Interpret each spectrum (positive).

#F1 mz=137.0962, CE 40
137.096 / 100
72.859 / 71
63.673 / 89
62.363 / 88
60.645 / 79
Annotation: Best ion formula, uncertain: C9H13O+. Possibly formed in the source. Much of the strong signal is not assigned to this ion. The spectrum may be mixed. Eluted at 333 s.

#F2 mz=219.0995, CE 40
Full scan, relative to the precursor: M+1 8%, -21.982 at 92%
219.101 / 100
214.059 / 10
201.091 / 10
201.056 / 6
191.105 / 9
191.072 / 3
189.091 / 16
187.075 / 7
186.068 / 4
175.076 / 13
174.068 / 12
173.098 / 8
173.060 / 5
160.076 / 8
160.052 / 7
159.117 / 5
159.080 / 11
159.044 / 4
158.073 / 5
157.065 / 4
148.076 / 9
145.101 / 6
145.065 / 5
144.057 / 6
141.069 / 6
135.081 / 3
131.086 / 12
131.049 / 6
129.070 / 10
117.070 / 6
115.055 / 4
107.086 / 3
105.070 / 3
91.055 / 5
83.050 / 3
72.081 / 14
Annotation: Ion formula C11H16NaO3+; adduct and structure open. This ion alone may not settle the call. Eluted at 333 s.

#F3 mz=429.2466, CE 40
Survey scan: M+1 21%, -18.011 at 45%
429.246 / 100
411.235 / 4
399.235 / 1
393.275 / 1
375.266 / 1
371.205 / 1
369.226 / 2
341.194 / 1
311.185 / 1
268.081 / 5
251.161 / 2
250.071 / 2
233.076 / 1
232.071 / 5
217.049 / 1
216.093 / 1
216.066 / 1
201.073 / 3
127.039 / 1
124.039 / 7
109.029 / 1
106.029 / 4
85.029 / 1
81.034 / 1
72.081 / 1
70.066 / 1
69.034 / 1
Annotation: Precursor loses C2H4O2 to 369.226. Low-mass fragments fit 109.029 C6H5O2+, 85.029 C4H5O2+, 81.034 C5H5O+, 72.081 C4H10N+, 70.066 C4H8N+, 69.034 C4H5O+. Eluted at 334 s.

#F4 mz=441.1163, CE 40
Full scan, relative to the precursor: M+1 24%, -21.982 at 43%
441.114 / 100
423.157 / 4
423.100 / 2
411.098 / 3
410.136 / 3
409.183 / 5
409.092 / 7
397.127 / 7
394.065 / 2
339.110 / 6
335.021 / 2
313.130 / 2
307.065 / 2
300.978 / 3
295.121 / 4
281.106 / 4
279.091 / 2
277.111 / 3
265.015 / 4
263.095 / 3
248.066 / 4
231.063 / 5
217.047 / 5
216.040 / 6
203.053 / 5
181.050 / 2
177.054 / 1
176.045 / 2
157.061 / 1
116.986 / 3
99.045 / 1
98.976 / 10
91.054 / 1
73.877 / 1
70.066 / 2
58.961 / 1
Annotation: Precursor loses CH4O to 409.092, CO2 to 397.127. Low-mass fragments fit 157.061 C6H9N2O3+, 99.045 C5H7O2+, 91.054 C7H7+, 70.066 C4H8N+. Often a marker: 70.066 (proline immonium); isomers are possible. Eluted at 333 s.

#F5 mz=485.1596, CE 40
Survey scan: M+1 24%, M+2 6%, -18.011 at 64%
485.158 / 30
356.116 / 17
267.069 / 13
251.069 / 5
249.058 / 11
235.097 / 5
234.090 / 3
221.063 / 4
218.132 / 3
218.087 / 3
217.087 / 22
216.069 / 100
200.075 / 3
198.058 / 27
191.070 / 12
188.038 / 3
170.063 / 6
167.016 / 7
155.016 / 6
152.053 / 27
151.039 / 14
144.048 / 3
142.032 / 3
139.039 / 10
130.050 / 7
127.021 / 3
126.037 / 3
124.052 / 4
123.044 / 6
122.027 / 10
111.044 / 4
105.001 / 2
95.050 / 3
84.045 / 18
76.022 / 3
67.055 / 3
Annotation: Low-mass fragments fit 130.050 C5H8NO3+, 123.044 C7H7O2+, 84.045 C4H6NO+. Often a marker: 84.045 (glutamate or glutamine fragment); isomers are possible. Tentative formulas, best first: C21H29N2O9S+ (score 0.28, explains 100%). Eluted at 333 s.

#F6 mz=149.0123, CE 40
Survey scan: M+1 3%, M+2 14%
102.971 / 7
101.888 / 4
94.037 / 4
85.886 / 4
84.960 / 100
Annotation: Likely inorganic or metal-containing ion. Estimated probability 0.65. Eluted at 334 s.

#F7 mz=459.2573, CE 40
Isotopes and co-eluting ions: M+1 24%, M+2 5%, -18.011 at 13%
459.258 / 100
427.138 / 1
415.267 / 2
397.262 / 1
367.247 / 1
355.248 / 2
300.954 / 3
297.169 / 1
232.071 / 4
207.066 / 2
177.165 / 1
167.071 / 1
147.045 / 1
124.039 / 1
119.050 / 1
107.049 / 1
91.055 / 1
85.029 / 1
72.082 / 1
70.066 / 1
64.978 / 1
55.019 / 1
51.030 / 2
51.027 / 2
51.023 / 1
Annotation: Low-mass fragments fit 167.071 C9H11O3+, 124.039 C6H6NO2+, 91.055 C7H7+, 85.029 C4H5O2+, 72.082 C4H10N+, 70.066 C4H8N+, 51.023 C4H3+. Often a marker: 91.055 (benzyl or tropylium), 70.066 (proline immonium); isomers are possible. Eluted at 333 s.

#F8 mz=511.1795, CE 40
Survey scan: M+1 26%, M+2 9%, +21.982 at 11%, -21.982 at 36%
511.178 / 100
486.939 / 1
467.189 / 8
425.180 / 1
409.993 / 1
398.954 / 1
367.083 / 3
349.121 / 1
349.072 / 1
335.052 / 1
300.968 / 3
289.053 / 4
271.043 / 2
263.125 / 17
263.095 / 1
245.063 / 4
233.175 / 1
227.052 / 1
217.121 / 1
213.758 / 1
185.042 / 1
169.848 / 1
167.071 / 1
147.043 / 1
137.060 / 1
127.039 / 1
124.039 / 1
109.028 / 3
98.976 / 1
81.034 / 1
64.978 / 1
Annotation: Precursor loses CO2 to 467.189. Low-mass fragments fit 127.039 C6H7O3+, 81.034 C5H5O+. Eluted at 332 s.

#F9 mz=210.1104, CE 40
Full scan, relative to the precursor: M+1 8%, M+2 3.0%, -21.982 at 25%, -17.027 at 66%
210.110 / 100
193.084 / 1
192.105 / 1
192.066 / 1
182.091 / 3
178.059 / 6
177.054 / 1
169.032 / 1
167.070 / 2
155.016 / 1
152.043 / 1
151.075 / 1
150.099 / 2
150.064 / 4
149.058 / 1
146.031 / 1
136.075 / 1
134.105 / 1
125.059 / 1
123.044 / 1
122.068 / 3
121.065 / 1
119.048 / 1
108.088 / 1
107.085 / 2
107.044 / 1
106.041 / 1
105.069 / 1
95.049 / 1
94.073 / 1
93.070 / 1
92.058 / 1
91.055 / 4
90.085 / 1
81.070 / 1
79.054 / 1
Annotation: Precursor loses NH3 to 193.084, C3H9NO2 to 119.048. Low-mass fragments fit 107.085 C8H11+, 93.070 C7H9+, 81.070 C6H9+. Eluted at 333 s.

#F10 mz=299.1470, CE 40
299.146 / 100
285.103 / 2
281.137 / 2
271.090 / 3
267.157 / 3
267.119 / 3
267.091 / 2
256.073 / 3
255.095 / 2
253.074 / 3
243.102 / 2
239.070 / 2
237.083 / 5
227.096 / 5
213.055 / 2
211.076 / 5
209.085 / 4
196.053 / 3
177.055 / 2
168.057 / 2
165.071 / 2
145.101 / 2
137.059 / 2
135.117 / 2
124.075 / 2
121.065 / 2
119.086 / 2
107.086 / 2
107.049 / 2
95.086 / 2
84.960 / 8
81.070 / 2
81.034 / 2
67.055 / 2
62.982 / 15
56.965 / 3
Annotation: Best ion formula, uncertain: C13H24NaO6+. This spectrum alone may not be enough to confirm it. The spectrum may be mixed. Eluted at 334 s.

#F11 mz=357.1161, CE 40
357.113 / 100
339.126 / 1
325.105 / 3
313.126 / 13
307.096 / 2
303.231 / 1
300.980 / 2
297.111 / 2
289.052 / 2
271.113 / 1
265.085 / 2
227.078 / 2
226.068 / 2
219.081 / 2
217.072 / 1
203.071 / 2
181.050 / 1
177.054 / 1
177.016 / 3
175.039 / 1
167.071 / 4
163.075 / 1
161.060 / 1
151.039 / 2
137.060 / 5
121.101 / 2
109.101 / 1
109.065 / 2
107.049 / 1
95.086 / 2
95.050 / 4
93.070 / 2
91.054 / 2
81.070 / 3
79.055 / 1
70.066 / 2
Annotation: Precursor loses CO2 to 313.126. Low-mass fragments fit 167.071 C9H11O3+, 121.101 C9H13+, 109.101 C8H13+, 107.049 C7H7O+, 95.086 C7H11+, 95.050 C6H7O+, 93.070 C7H9+, 91.054 C7H7+, 81.070 C6H9+, 79.055 C6H7+, 70.066 C4H8N+. Often a marker: 91.054 (benzyl or tropylium); isomers are possible. The spectrum may be mixed. Eluted at 332 s.

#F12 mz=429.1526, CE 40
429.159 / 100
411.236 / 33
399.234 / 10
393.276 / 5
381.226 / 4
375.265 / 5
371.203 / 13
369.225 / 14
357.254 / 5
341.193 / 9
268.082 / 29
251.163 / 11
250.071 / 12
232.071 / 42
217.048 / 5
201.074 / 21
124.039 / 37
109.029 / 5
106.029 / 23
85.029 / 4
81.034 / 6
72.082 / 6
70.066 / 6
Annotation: Low-mass fragments fit 109.029 C6H5O2+, 85.029 C4H5O2+, 81.034 C5H5O+, 72.082 C4H10N+, 70.066 C4H8N+. The spectrum may be mixed. Eluted at 333 s.

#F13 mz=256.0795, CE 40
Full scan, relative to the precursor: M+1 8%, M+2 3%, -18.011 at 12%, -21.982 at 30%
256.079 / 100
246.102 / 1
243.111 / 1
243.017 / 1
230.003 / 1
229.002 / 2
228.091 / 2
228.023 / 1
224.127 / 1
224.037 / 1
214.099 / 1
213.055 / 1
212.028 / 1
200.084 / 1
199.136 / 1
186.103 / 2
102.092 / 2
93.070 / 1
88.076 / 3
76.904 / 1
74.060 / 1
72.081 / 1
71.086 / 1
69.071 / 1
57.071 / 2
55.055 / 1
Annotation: Low-mass fragments fit 102.092 C5H12NO+, 88.076 C4H10NO+, 74.060 C3H8NO+, 72.081 C4H10N+, 71.086 C5H11+, 69.071 C5H9+, 57.071 C4H9+. Eluted at 333 s.

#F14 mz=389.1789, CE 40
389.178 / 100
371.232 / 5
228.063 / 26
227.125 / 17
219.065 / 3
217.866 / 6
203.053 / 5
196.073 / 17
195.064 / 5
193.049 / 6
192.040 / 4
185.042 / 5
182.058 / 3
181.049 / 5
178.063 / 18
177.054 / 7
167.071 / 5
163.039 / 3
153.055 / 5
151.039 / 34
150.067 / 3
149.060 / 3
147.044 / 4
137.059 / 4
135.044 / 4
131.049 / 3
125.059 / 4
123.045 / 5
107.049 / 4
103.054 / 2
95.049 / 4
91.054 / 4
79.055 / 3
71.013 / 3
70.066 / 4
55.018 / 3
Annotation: Precursor loses C6H10O5 to 227.125. Low-mass fragments fit 123.045 C7H7O2+, 103.054 C8H7+, 95.049 C6H7O+, 91.054 C7H7+, 79.055 C6H7+, 71.013 C3H3O2+, 70.066 C4H8N+, 55.018 C3H3O+. The spectrum may be mixed. Eluted at 333 s.

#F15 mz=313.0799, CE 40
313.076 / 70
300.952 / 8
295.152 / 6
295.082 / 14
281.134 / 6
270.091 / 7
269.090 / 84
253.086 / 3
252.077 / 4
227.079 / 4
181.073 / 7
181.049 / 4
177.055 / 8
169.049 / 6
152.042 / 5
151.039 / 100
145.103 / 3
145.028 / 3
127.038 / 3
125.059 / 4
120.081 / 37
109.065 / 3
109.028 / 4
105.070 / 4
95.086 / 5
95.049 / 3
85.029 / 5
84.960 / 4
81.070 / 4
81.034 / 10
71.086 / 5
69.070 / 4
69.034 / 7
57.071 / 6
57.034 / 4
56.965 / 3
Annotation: Best ion formula, uncertain: C14H14N2NaO5+. This spectrum alone may not be enough to confirm it. Estimated probability 0.57. The spectrum may be mixed. Eluted at 332 s.
Fragment ions: 57.071 C4H9+; 69.034 C4H5O+; 81.034 C5H5O+; 85.029 C4H5O2+; 95.086 C7H11+; 105.070 C8H9+; 109.028 C6H5O2+; 120.081 C8H10N+; 151.039 C8H7O3+; 169.049 C8H9O4+; 177.055 C10H9O3+; 181.049 C9H9O4+; 181.073 C10H10N2Na+; 269.090 C13H14N2NaO3+
Ranked candidates for C14H14N2O5 [M+Na]+: Malonyltryptophan, O=C(O)CC(=O)NC(Cc1c[nH]c2ccccc12)C(=O)O: 26%; other: 74%

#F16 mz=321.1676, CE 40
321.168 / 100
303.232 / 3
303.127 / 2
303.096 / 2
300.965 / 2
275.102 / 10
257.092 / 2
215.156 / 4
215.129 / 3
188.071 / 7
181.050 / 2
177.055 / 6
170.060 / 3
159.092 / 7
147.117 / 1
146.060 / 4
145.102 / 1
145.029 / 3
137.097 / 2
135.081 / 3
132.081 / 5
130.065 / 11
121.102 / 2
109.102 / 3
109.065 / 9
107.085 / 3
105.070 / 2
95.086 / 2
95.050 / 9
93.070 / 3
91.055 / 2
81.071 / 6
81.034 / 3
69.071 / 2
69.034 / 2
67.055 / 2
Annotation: C16H26NaO5+; most likely C16H26O5 as [M+Na]+. No structure assigned. This scan alone may not settle the call. Estimated probability 0.88. The spectrum may be mixed. Eluted at 332 s.
Fragment ions: 67.055 C5H7+; 69.034 C4H5O+; 69.071 C5H9+; 81.034 C5H5O+; 81.071 C6H9+; 91.055 C7H7+; 93.070 C7H9+; 95.050 C6H7O+; 95.086 C7H11+; 105.070 C8H9+; 107.085 C8H11+; 109.065 C7H9O+; 109.102 C8H13+; 121.102 C9H13+; 135.081 C9H11O+; 137.097 C9H13O+; 145.029 C9H5O2+; 145.102 C11H13+; 147.117 C11H15+; 181.050 C9H9O4+; 215.129 C11H19O4+; 321.168 C16H26NaO5+ (precursor)

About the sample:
Organism: Triticum aestivum
Acquired on: Thermo Q Exactive HF-X Orbitrap
This injection: extract: 80% methanol; strain: Zhengmai 7698; method: positive polarity, C18; material: grain; cultivar: ZM7698; sample source: wheat grains
Project: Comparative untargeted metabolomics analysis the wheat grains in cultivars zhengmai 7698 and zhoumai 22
